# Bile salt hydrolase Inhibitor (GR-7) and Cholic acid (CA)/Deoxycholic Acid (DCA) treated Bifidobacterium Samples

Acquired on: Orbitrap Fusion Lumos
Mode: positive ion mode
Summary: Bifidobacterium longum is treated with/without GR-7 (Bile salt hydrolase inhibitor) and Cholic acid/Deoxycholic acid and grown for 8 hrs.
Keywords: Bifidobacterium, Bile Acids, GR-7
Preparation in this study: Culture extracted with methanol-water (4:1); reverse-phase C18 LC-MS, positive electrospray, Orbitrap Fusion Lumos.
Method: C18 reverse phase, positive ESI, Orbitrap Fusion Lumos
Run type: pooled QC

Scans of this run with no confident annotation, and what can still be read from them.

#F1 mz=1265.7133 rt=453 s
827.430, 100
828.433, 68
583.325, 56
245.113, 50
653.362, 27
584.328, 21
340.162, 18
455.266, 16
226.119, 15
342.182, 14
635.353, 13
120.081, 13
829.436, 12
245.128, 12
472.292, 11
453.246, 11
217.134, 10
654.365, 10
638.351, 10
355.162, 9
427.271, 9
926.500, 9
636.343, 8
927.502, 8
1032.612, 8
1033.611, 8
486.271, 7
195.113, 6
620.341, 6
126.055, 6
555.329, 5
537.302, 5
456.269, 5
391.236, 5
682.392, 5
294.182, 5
Low-mass fragments fit 126.055 C6H8NO2+, 120.081 C8H10N+.

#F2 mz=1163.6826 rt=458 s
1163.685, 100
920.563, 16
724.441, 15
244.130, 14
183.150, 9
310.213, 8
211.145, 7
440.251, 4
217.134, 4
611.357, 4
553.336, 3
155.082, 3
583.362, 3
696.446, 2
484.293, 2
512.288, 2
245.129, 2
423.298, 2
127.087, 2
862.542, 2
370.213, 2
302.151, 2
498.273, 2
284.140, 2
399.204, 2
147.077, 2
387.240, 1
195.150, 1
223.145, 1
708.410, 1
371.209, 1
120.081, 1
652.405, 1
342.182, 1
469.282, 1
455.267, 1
Low-mass fragments fit 155.082 C7H11N2O2+, 147.077 C5H11N2O3+, 127.087 C6H11N2O+, 120.081 C8H10N+.

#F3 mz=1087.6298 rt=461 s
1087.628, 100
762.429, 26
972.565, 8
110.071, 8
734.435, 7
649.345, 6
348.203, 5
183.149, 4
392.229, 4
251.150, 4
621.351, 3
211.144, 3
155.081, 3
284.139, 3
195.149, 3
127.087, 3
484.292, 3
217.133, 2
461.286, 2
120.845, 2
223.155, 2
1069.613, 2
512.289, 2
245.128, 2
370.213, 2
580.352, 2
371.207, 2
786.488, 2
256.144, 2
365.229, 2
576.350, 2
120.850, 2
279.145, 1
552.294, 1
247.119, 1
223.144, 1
Low-mass fragments fit 155.081 C7H11N2O2+, 127.087 C6H11N2O+, 110.071 C5H8N3+. Often a marker: 110.071 (histidine immonium); isomers are possible.

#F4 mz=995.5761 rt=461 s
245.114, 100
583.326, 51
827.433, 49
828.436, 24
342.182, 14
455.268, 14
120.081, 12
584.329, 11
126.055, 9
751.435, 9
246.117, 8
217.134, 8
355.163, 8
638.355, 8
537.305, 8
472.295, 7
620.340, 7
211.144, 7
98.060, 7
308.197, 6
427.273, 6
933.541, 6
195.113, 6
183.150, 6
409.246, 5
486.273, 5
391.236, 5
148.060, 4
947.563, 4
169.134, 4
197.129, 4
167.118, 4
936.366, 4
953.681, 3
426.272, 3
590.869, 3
Low-mass fragments fit 126.055 C6H8NO2+, 120.081 C8H10N+, 98.060 C5H8NO+.

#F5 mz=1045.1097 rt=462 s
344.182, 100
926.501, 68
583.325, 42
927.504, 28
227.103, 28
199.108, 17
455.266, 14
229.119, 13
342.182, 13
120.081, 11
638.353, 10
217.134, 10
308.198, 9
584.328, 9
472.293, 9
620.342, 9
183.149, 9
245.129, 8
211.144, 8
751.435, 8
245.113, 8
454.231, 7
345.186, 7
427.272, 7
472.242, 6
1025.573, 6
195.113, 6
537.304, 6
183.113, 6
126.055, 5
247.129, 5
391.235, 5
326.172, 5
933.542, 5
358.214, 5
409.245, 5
Low-mass fragments fit 126.055 C6H8NO2+, 120.081 C8H10N+.

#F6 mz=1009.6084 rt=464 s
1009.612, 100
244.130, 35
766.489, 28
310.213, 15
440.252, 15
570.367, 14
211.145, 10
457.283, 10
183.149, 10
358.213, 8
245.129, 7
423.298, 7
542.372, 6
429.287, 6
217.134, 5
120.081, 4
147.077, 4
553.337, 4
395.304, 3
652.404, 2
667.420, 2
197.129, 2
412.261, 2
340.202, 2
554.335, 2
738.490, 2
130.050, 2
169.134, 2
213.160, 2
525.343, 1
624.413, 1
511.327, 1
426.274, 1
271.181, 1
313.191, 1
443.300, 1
Low-mass fragments fit 169.134 C9H17N2O+, 147.077 C5H11N2O3+, 130.050 C5H8NO3+, 120.081 C8H10N+.

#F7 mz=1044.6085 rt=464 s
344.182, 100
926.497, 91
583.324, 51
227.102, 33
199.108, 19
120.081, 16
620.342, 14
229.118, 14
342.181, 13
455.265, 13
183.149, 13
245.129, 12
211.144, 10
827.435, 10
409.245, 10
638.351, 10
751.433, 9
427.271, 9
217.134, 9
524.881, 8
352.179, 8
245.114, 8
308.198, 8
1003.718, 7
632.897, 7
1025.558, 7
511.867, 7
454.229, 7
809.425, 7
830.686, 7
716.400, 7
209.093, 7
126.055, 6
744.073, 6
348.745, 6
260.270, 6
Low-mass fragments fit 126.055 C6H8NO2+, 120.081 C8H10N+. Often a marker: 120.081 (phenylalanine immonium); isomers are possible.

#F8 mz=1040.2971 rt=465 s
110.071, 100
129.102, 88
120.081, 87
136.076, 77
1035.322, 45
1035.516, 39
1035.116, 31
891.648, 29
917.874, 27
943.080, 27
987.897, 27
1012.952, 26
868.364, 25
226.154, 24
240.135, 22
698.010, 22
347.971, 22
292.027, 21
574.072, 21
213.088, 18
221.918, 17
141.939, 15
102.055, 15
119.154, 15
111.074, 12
Low-mass fragments fit 136.076 C8H10NO+, 129.102 C6H13N2O+, 120.081 C8H10N+, 110.071 C5H8N3+, 102.055 C4H8NO2+. Often a marker: 136.076 (tyrosine immonium), 120.081 (phenylalanine immonium), 110.071 (histidine immonium); isomers are possible.
